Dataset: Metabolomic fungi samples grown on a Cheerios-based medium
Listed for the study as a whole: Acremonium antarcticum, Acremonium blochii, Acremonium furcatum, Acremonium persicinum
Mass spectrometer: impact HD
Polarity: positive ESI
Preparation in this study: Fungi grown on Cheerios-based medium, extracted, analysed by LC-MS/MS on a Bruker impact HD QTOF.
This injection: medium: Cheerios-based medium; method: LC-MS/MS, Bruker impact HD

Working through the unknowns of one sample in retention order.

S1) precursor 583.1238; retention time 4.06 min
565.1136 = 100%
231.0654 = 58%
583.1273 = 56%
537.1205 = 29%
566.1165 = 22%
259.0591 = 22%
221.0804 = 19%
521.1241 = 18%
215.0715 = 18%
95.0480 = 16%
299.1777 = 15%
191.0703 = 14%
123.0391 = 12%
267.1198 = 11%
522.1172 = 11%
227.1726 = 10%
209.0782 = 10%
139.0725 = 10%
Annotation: Formula candidates: C30H25ClN2NaO7+, score 0.08.

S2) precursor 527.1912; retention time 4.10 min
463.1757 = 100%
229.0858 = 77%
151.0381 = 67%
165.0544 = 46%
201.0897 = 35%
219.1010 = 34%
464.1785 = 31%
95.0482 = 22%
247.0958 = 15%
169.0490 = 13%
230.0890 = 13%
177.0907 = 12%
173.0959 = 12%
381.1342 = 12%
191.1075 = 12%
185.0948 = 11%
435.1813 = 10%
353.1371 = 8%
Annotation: Best ion formula, uncertain: C28H31O10+.
Ranked candidates for C28H30O10 [M+H]+: Solanaceae, C=C1C(=O)OC2CC1(C)C1C(=O)C3(O)OC14C(O)(CCC1C3C(O)C=C3CC=CC(=O)C31C)C(=O)OC24C (28%); C=C1C(=O)OC2CC1(C)C1C(=O)C3(O)OC14C(O)(CCC1C3CC(O)C3=CC=CC(=O)C31C)C(=O)OC24C (6%); something else (66%)
Peak assignments: 353.1371 C21H21O5+; 247.0958 C14H15O4+; 229.0858 C14H13O3+; 219.1010 C13H15O3+; 201.0897 C13H13O2+; 185.0948 C13H13O+; 177.0907 C11H13O2+; 173.0959 C12H13O+; 169.0490 C8H9O4+; 165.0544 C9H9O3+; 151.0381 C8H7O3+; 95.0482 C6H7O+

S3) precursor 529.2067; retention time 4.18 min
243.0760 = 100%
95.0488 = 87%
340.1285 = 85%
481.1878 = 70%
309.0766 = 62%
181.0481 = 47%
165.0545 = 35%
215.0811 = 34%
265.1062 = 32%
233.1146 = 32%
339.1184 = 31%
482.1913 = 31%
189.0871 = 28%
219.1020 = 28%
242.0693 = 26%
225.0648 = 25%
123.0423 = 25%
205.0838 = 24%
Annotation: Ion formula C28H33O10+; adduct and structure open. A better scan would help confirm this.

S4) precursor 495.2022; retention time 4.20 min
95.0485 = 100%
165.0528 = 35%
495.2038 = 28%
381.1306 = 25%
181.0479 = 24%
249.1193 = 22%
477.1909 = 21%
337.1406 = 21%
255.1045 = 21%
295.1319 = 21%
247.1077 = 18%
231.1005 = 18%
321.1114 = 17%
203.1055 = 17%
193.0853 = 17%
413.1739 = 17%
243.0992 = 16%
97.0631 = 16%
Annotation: Losses from the precursor: H2O to 477.1909.

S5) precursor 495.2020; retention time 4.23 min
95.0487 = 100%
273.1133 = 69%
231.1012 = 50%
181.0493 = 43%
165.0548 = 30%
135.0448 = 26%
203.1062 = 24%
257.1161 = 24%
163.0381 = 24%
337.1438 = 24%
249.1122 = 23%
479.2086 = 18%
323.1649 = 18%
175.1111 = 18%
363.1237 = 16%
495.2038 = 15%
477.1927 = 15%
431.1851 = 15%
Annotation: Losses from the precursor: CH2O2 + H2O to 431.1851.

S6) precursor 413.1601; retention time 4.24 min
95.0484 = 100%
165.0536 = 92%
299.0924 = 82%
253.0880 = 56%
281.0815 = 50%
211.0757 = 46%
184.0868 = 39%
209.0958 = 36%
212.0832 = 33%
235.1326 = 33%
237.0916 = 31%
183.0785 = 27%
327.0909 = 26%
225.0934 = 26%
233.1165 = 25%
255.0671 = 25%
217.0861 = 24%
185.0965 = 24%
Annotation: Best ion formula, uncertain: C23H25O7+. A better scan would help confirm this.

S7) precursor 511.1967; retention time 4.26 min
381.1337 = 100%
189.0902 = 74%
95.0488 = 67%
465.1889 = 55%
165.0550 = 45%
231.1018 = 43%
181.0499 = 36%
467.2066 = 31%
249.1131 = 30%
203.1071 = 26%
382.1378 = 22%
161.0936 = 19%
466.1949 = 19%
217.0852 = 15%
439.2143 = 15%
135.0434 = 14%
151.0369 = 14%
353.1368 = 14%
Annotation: Best ion formula, uncertain: C28H31O9+. A better scan would help confirm this.

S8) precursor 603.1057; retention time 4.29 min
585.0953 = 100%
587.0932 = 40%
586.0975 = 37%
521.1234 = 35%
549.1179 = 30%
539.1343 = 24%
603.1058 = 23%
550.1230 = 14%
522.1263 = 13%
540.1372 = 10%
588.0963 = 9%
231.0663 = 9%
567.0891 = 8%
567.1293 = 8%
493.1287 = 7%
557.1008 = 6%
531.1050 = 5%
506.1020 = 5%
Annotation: Ion formula C32H24ClO10+; adduct and structure open. A better scan would help confirm this.

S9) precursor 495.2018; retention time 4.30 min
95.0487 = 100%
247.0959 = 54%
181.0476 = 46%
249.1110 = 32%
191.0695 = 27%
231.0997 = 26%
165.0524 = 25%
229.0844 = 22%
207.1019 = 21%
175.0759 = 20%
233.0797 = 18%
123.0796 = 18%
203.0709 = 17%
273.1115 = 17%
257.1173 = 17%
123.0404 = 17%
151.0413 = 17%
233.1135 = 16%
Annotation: Small ions: 95.0487 C6H7O+.

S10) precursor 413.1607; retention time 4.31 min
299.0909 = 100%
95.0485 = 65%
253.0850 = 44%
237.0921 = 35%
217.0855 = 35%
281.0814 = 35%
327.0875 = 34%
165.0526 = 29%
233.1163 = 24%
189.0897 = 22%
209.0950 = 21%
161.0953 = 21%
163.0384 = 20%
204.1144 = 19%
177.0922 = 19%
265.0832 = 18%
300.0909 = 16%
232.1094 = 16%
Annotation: Ion formula C23H25O7+; adduct and structure open. A better scan would help confirm this.
Peak assignments: 299.0909 C17H15O5+; 253.0850 C16H13O3+; 233.1163 C14H17O3+; 232.1094 C14H16O3+•; 217.0855 C13H13O3+; 209.0950 C15H13O+; 204.1144 C13H16O2+•; 189.0897 C12H13O2+; 163.0384 C9H7O3+; 161.0953 C11H13O+; 95.0485 C6H7O+

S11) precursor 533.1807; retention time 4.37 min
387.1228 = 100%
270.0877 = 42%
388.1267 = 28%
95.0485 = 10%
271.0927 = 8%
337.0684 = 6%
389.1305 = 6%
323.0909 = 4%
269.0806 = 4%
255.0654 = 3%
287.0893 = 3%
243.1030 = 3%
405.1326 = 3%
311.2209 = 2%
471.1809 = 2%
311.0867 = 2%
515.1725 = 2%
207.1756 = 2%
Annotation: Losses from the precursor: C6H10O4 to 387.1228.

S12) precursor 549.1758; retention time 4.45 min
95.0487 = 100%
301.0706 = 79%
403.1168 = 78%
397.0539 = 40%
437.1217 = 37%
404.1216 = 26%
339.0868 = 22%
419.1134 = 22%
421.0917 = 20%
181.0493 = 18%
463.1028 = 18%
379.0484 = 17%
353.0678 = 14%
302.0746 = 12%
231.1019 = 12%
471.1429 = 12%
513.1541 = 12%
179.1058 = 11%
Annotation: Losses from the precursor: 2 H2O to 513.1541, C6H10O4 to 403.1168. Formula candidates: C25H34NaO10S+, score 0.20.

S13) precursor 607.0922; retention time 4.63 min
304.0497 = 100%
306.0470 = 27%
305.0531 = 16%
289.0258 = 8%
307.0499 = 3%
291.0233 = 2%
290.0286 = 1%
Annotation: Possibly a dimer of the ion at 304.0497. Formula candidates: C18H29N2O17P2+, score 0.19.

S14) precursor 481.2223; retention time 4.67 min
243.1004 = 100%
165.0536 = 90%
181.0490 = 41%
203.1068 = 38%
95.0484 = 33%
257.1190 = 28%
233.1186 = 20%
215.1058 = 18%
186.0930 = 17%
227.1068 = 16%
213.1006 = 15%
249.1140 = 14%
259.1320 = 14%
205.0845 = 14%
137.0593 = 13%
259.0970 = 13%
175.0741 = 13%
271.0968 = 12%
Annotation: Ion formula C28H33O7+; adduct and structure open. A better scan would help confirm this.
Peak assignments: 259.1320 C16H19O3+; 243.1004 C15H15O3+; 227.1068 C15H15O2+; 215.1058 C14H15O2+; 205.0845 C12H13O3+; 203.1068 C13H15O2+; 181.0490 C9H9O4+; 175.0741 C11H11O2+; 165.0536 C9H9O3+; 95.0484 C6H7O+

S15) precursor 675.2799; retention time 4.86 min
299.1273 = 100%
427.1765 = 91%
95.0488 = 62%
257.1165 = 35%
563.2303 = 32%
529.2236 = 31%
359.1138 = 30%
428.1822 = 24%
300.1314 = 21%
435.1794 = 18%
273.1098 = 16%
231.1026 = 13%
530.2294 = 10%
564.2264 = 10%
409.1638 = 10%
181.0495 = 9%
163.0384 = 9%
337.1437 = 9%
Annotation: Likely formula C38H42O11 ([M+H]+, ion C38H43O11+).

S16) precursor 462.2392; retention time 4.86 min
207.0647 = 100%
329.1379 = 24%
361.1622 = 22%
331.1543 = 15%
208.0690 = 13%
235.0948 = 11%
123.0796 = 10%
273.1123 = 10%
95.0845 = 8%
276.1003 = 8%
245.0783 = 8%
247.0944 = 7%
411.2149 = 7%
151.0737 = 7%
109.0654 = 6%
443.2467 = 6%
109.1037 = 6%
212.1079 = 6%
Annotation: Likely formula C27H31N3O4 ([M+H]+, ion C27H32N3O4+). A better scan would help confirm this.
Peak assignments: 331.1543 C22H21NO2+•; 329.1379 C22H19NO2+•; 276.1003 C18H14NO2+; 273.1123 C16H17O4+; 247.0944 C14H15O4+; 235.0948 C13H15O4+; 207.0647 C11H11O4+; 95.0845 C7H11+

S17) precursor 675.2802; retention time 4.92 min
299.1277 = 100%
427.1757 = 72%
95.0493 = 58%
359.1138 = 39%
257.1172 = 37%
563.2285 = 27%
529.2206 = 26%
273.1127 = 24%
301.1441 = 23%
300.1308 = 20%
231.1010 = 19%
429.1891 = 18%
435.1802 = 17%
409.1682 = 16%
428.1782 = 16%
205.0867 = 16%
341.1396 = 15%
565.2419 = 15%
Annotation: Likely formula C38H42O11 ([M+H]+, ion C38H43O11+).
Peak assignments: 565.2419 C32H37O9+; 529.2206 C32H33O7+; 435.1802 C26H27O6+; 429.1891 C24H29O7+; 409.1682 C17H29O11+; 299.1277 C18H19O4+; 257.1172 C16H17O3+; 231.1010 C14H15O3+; 95.0493 C6H7O+

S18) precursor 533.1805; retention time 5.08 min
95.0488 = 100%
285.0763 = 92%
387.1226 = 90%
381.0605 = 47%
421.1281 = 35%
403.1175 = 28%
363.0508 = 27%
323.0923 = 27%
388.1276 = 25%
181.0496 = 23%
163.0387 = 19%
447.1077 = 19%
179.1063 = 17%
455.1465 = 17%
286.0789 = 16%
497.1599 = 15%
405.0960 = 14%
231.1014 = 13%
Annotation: Losses from the precursor: C6H10O4 to 387.1226. Small ions: 95.0488 C6H7O+. Formula candidates: C31H25N4O5+, score 0.10.

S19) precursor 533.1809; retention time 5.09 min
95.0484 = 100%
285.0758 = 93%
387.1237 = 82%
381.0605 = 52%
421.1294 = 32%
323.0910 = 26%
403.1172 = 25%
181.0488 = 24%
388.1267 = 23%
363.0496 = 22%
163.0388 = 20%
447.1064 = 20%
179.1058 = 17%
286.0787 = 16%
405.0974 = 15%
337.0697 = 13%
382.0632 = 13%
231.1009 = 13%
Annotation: Losses from the precursor: C6H10O4 to 387.1237. Formula candidates: C31H25N4O5+, score 0.17.

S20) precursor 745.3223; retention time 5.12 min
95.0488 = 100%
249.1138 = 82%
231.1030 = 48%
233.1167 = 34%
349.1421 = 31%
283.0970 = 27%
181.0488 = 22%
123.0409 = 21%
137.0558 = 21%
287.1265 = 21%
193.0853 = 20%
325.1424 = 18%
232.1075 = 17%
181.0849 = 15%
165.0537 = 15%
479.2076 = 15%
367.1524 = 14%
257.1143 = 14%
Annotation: Likely formula C42H48O12 ([M+H]+, ion C42H49O12+). A better scan would help confirm this.
Peak assignments: 479.2076 C21H35O12+; 367.1524 C22H23O5+; 349.1421 C22H21O4+; 325.1424 C20H21O4+; 287.1265 C17H19O4+; 233.1167 C14H17O3+; 193.0853 C11H13O3+; 181.0849 C10H13O3+; 181.0488 C9H9O4+; 165.0537 C9H9O3+; 95.0488 C6H7O+

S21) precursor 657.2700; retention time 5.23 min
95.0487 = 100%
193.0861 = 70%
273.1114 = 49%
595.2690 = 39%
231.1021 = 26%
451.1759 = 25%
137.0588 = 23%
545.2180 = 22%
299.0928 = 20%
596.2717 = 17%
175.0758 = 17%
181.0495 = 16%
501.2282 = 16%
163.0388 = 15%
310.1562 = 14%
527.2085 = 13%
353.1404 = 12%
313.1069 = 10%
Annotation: Small ions: 95.0487 C6H7O+.

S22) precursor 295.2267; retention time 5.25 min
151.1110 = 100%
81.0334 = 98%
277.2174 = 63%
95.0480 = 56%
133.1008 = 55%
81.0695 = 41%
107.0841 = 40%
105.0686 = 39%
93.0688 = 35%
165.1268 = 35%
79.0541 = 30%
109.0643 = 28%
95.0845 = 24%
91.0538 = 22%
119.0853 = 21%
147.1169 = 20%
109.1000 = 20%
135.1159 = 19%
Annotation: Tentatively the lipid FA 18:3;O (C18H30O3, [M+H]+).
Peak assignments: 165.1268 C11H17O+; 151.1110 C10H15O+; 147.1169 C11H15+; 135.1159 C10H15+; 133.1008 C10H13+; 119.0853 C9H11+; 109.1000 C8H13+; 109.0643 C7H9O+; 107.0841 C8H11+; 105.0686 C8H9+; 95.0845 C7H11+; 95.0480 C6H7O+; 93.0688 C7H9+; 91.0538 C7H7+; 81.0695 C6H9+; 81.0334 C5H5O+; 79.0541 C6H7+

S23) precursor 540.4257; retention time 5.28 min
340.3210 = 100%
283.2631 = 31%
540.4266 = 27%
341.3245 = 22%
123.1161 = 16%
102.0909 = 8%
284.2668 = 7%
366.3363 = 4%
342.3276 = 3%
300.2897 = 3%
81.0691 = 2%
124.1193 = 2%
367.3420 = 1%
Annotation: Likely formula C31H57NO6 ([M+H]+, ion C31H58NO6+). Class: Fatty Acyls.
Ranked candidates for C31H57NO6 [M+H]+: CCCCCCCCCCCCCCCC(=O)OCCN1C(C)(C)CC(OC(=O)CCC(=O)O)CC1(C)C (in silico) (23%); something else (77%)
Peak assignments: 540.4266 C31H58NO6+ precursor; 366.3363 C23H44NO2+; 340.3210 C21H42NO2+; 283.2631 C18H35O2+; 123.1161 C9H15+; 102.0909 C5H12NO+

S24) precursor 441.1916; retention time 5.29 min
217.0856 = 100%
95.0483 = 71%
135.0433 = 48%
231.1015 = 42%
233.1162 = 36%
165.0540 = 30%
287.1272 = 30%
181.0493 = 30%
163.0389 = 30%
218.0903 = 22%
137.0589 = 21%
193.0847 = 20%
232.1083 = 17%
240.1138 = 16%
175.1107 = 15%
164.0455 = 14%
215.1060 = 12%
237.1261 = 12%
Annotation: Likely formula C25H28O7 ([M+H]+, ion C25H29O7+).
Peak assignments: 287.1272 C17H19O4+; 240.1138 C16H16O2+•; 237.1261 C17H17O+; 233.1162 C14H17O3+; 232.1083 C14H16O3+•; 231.1015 C14H15O3+; 217.0856 C13H13O3+; 215.1060 C14H15O2+; 193.0847 C11H13O3+; 181.0493 C9H9O4+; 175.1107 C12H15O+; 165.0540 C9H9O3+; 164.0455 C9H8O3+•; 163.0389 C9H7O3+; 135.0433 C8H7O2+; 95.0483 C6H7O+

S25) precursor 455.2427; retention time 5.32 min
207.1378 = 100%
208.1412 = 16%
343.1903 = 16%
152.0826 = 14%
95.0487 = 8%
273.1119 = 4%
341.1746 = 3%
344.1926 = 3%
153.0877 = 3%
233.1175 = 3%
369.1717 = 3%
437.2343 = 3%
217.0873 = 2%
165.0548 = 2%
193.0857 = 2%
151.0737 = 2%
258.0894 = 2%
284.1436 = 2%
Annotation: Best ion formula, uncertain: C27H35O6+.
Peak assignments: 343.1903 C21H27O4+; 207.1378 C13H19O2+; 152.0826 C9H12O2+•; 95.0487 C6H7O+
